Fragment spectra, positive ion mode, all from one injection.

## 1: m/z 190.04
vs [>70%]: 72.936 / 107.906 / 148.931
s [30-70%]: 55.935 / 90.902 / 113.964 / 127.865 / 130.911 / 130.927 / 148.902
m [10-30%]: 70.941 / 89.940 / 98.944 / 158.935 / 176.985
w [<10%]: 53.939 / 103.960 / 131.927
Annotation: Likely inorganic or metal-containing ion. Estimated probability 0.80. RT = 1189 s

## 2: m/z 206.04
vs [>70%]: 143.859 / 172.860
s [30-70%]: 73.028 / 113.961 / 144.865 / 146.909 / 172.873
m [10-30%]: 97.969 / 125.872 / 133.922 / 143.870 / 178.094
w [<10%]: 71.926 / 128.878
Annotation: Likely inorganic or metal-containing ion. This scan alone may not settle the call. Estimated probability 0.78. RT = 1189 s

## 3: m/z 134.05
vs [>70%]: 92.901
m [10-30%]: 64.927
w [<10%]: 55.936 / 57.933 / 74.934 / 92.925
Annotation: Likely inorganic or metal-containing ion. Estimated probability 0.80. RT = 1189 s

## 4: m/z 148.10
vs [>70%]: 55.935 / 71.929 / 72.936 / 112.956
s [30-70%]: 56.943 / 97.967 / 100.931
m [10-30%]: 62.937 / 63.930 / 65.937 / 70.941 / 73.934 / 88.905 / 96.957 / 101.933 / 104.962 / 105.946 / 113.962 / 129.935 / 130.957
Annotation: Likely inorganic or metal-containing ion. Estimated probability 0.80. The spectrum may be mixed. RT = 1190 s

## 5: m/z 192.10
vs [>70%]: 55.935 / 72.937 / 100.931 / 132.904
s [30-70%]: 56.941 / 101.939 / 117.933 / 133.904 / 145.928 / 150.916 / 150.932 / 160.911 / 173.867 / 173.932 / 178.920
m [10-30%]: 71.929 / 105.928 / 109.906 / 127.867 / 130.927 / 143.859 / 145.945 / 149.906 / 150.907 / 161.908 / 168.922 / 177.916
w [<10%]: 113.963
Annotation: Likely inorganic or metal-containing ion. Estimated probability 0.80. RT = 1190 s

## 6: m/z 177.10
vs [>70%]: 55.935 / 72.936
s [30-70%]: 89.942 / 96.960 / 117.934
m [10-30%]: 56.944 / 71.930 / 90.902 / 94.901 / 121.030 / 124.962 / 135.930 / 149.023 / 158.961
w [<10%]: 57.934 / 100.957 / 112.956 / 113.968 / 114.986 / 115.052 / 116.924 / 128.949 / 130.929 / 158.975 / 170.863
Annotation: Likely inorganic or metal-containing ion. Estimated probability 0.80. RT = 1190 s

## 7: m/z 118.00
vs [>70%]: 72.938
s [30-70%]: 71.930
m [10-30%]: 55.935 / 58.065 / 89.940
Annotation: Likely inorganic or metal-containing ion. Estimated probability 0.80. RT = 1190 s

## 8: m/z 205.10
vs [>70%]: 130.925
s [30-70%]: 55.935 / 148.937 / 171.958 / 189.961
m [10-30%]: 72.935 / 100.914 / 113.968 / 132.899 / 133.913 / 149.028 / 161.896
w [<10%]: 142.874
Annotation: Likely inorganic or metal-containing ion. This scan alone may not settle the call. Estimated probability 0.78. RT = 1190 s

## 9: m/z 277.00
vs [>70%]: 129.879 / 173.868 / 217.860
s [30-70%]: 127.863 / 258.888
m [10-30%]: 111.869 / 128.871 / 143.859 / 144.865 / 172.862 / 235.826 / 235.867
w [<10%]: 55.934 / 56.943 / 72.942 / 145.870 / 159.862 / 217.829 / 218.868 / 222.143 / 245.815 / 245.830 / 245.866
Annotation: Likely inorganic or metal-containing ion. Estimated probability 0.80. RT = 1191 s

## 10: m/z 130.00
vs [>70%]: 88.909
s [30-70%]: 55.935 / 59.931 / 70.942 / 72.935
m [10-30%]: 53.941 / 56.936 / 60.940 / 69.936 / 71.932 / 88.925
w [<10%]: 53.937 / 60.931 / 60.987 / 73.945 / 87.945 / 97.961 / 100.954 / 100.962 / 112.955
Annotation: Likely inorganic or metal-containing ion. Estimated probability 0.80. RT = 1191 s

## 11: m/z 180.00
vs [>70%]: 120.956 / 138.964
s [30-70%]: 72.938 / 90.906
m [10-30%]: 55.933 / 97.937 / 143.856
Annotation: Likely inorganic or metal-containing ion. This scan alone may not settle the call. Estimated probability 0.78. RT = 1191 s

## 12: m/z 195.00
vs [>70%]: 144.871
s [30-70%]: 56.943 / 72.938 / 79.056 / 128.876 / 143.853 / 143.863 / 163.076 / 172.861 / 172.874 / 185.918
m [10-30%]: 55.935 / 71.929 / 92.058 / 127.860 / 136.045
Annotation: Likely inorganic or metal-containing ion. Estimated probability 0.80. RT = 1191 s

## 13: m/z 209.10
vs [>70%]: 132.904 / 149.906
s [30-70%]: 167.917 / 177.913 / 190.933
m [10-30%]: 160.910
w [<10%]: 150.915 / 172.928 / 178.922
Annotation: Likely inorganic or metal-containing ion. Estimated probability 0.80. RT = 1191 s

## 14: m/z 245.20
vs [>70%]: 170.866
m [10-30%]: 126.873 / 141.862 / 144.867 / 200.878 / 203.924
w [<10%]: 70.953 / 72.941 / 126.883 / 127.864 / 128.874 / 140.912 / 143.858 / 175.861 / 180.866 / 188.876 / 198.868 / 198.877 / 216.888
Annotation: Likely inorganic or metal-containing ion. This scan alone may not settle the call. Estimated probability 0.78. RT = 1191 s

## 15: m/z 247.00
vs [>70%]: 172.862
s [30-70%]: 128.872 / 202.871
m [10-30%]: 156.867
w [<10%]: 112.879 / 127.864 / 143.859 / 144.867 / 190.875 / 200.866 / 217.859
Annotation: Likely inorganic or metal-containing ion. Estimated probability 0.80. RT = 1191 s

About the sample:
Sample origin: Mus musculus
Acquired on: ABI Sciex 5600 TripleTOF
Study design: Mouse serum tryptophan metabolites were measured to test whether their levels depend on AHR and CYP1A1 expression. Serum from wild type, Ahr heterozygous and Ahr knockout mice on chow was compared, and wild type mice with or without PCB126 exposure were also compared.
Material: serum
Treatment: none (chow diet)
Genotype: Ahr heterozygous (Ahr+/-)
Sample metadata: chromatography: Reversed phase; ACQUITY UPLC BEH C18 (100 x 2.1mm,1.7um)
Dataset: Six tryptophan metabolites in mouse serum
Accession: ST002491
